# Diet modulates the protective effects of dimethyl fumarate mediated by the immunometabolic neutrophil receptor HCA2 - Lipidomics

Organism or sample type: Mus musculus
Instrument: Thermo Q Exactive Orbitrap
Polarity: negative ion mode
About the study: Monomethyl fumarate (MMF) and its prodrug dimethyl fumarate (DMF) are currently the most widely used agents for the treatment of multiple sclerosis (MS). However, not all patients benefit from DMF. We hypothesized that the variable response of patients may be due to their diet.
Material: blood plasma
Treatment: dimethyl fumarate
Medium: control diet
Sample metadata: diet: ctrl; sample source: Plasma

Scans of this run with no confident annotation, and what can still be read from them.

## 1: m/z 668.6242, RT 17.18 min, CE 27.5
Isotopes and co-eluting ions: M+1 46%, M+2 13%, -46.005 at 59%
91.9740 (0.26)
268.8698 (0.08)
364.3589 (0.28) (C24H46NO-)
422.6501 (0.08)
590.5858 (0.10) (C39H76NO2-)
622.6130 (1.00) (C40H80NO3-)
Result: Best ion formula, uncertain: C41H82NO5-. This ion alone may not settle the call. Estimated probability 0.69.

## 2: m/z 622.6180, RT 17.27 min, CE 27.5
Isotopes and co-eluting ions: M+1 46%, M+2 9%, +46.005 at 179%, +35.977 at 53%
91.9759 (0.48)
234.9234 (0.09)
239.2402 (0.17) (C16H31O-)
321.3181 (0.19) (C22H41O-)
338.3440 (0.11) (C22H44NO-)
339.3287 (0.20) (C22H43O2-)
364.3586 (1.00) (C24H46NO-)
380.3563 (0.16) (C24H46NO2-)
544.9500 (0.10)
574.5955 (0.31) (C39H76NO-)
590.5898 (0.29) (C39H76NO2-)
622.6145 (0.92) (C40H80NO3- precursor)
Result: Tentatively the lipid Cer 40:0;O2 (C40H81NO3, [M-H]-). Estimated probability 0.52.

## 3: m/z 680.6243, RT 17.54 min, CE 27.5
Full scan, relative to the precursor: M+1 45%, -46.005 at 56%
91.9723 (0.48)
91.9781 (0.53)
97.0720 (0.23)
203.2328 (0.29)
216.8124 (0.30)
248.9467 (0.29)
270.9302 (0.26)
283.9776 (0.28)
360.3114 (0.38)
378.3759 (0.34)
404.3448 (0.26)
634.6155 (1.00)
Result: Best ion formula, uncertain: C42H82NO5-. This scan alone may not settle the call. Some main peaks are unassigned, so the spectrum may be mixed.

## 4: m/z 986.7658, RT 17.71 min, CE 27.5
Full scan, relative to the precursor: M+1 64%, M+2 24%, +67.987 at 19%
91.9722 (0.15)
91.9785 (0.24)
127.0966 (0.08)
170.8602 (0.08)
238.0346 (0.08)
259.2439 (0.13) (C19H31-)
303.2329 (1.00) (C20H31O2-)
329.2484 (0.25) (C22H33O2-)
986.7667 (0.18) (C59H104NO10- precursor)
Result: Tentatively the lipid HexCer 52:6;O2 (C58H103NO8, [M+HCOO]-). This scan alone may not settle the call. Estimated probability 0.67.

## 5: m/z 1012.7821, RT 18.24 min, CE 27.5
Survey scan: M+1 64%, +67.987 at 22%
91.9726 (0.42)
91.9788 (0.28)
97.0448 (0.15)
98.0485 (0.13)
167.0818 (0.13)
242.0691 (0.14)
275.7886 (0.16)
283.2437 (0.47) (C21H31-)
327.2324 (1.00)
328.1035 (0.14)
574.4898 (0.14)
702.5490 (0.21)
849.0165 (0.17)
Result: Ion C61H107NO8P-, likely [M-H]- of C61H108NO8P; structure open. Estimated probability 0.70.
Chance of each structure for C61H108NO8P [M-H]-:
- CCC=CCC=CCC=CCC=CCC=CCC=CCCC(=O)OC(COC=CCCCCCCCCCCCCCCCC)COP(=O)(O)OCCNC(=O)CCCCCCCCCCCCCCC 0.11
- CCC=CCC=CCC=CCC=CCC=CCC=CCCC(=O)OC(COC=CCCCCCCCCCCCCCC)COP(=O)(O)OCCNC(=O)CCCCCCCCCCCCCCCCC 0.10
- CCC=CCC=CCC=CCC=CCC=CCC=CCCC(=O)OC(COC=CCCCCCCCCCCCCCCCCCC)COP(=O)(O)OCCNC(=O)CCCCCCCCCCCCC 0.03
- CCC=CCC=CCC=CCC=CCC=CCC=CCCC(=O)OC(COC=CCCCCCCCCCCCCCCCCCCCC)COP(=O)(O)OCCNC(=O)CCCCCCCCCCC 0.03
- none of these 0.73

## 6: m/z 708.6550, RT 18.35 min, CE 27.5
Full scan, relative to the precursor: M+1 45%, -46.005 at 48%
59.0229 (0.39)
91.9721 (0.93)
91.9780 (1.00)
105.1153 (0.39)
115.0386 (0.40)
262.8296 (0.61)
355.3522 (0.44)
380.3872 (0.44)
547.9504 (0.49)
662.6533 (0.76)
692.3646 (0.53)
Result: Best ion formula, uncertain: C44H86NO5-. This scan alone may not settle the call. Some main peaks are unassigned, so the spectrum may be mixed.

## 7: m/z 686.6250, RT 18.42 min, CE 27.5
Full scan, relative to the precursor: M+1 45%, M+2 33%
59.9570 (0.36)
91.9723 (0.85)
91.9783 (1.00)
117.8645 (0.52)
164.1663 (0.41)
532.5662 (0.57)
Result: Likely inorganic or metal-containing ion. Estimated probability 0.65.

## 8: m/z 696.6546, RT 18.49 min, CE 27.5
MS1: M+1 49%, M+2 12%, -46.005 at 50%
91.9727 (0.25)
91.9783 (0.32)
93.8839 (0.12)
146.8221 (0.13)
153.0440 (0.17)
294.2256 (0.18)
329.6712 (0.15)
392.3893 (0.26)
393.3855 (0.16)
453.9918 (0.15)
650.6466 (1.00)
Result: Best ion formula, uncertain: C43H86NO5-.

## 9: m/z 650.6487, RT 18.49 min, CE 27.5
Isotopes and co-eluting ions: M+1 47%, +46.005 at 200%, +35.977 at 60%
91.9764 (0.32)
242.9426 (0.13)
253.7790 (0.13)
349.3496 (0.15) (C24H45O-)
392.3894 (1.00) (C26H50NO-)
408.3859 (0.26) (C26H50NO2-)
435.4104 (0.16)
456.6731 (0.14)
618.6171 (0.18) (C41H80NO2-)
650.6454 (0.88) (C42H84NO3- precursor)
Result: Tentatively the lipid Cer 42:0;O2 (C42H85NO3, [M-H]-). Estimated probability 0.55.

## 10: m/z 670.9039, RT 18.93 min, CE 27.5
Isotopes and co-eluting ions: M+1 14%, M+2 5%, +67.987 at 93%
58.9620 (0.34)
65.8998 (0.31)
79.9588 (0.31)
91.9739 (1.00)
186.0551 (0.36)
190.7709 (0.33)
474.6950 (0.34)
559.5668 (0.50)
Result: Likely inorganic or metal-containing ion. Estimated probability 0.65.

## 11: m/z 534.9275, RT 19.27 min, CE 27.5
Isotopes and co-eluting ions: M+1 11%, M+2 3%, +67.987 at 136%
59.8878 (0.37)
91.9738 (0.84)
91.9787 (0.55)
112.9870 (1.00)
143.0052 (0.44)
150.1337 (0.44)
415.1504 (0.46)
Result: Likely inorganic or metal-containing ion. Estimated probability 0.65.

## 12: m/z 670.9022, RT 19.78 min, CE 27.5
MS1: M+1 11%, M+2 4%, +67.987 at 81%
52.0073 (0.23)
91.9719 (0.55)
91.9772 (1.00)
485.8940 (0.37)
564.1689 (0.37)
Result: Likely inorganic or metal-containing ion. Estimated probability 0.65.

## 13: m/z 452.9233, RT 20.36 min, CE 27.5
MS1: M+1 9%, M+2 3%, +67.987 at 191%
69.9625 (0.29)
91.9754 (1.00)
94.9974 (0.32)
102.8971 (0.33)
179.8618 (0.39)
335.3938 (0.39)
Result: Likely inorganic or metal-containing ion. Estimated probability 0.65.

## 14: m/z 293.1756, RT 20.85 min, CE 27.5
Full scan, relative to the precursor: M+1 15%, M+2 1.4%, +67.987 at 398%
91.9757 (0.19)
193.1605 (0.80) (C13H21O-)
220.1479 (0.28) (C14H20O2-•)
221.1549 (0.72) (C14H21O2-)
230.7827 (0.17)
236.1054 (0.85) (C13H16O4-•)
249.1863 (0.46) (C16H25O2-)
293.1789 (1.00) (C17H25O4- precursor)
Result: [M-H]- of C17H26O4; probably CC(C)(C)C1=CC(O)(CCC(=O)O)C=C(C(C)(C)C)C1=O or a near isomer. Class: Prenol lipids. Estimated probability 0.80.
Chance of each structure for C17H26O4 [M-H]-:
- CC(C)(C)C1=CC(O)(CCC(=O)O)C=C(C(C)(C)C)C1=O 0.43
- none of these 0.57

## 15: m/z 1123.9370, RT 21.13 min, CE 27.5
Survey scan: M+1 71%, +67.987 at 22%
78.9593 (0.20) (O3P-)
91.9764 (0.89)
168.0435 (0.28) (C4H11NO4P-)
198.8199 (0.16)
217.9390 (0.18)
281.2482 (0.23) (C18H33O2-)
283.2643 (0.61) (C18H35O2-)
397.2835 (0.17)
540.4089 (0.18)
779.6421 (1.00)
781.6673 (0.37)
1063.9100 (0.61) (C65H124O8P-)
Result: Best ion formula, uncertain: C66H128N2O9P-. Estimated probability 0.67.
Chance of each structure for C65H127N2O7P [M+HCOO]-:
- CCCCCCCCC=CCCCCCCCCCCCCCC(=O)NC(COP(=O)([O-])OCC[N+](C)(C)C)C(C=CCCCCCCCCCCCCC)OC(=O)CCCCCCCCCCCCCCCCC 0.10
- CCCCCCCCC=CCCCCCCCCCCCCCCCC(=O)NC(COP(=O)([O-])OCC[N+](C)(C)C)C(C=CCCCCCCCCCCC)OC(=O)CCCCCCCCCCCCCCCCC 0.08
- none of these 0.82

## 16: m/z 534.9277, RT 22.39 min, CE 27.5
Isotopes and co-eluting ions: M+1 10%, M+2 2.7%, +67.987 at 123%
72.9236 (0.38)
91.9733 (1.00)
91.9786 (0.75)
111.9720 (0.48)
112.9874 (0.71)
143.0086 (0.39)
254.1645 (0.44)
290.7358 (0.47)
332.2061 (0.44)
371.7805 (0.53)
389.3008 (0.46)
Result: Likely inorganic or metal-containing ion. Estimated probability 0.65.

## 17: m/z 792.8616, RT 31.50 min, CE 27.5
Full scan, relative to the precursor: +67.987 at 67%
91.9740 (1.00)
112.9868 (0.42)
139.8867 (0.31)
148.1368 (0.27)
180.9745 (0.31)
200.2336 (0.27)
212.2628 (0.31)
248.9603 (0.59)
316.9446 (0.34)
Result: Probably not a sample metabolite as such: salt cluster ion, C12H12O24Na11-. Estimated probability 0.64.

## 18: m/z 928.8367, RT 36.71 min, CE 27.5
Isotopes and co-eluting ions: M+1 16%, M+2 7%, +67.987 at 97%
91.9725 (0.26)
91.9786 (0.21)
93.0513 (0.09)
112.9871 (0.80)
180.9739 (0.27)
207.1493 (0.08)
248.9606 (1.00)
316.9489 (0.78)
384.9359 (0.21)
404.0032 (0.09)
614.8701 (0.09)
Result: Probably not a sample metabolite as such: salt cluster ion, C14H10O24F6Na11-. Estimated probability 0.85.

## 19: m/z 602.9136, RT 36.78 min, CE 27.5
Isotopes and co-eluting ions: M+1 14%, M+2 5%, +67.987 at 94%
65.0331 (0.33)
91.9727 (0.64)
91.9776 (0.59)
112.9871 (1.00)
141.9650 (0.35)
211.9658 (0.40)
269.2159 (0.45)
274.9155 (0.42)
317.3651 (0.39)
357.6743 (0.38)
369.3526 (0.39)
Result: Likely inorganic or metal-containing ion. Estimated probability 0.65.
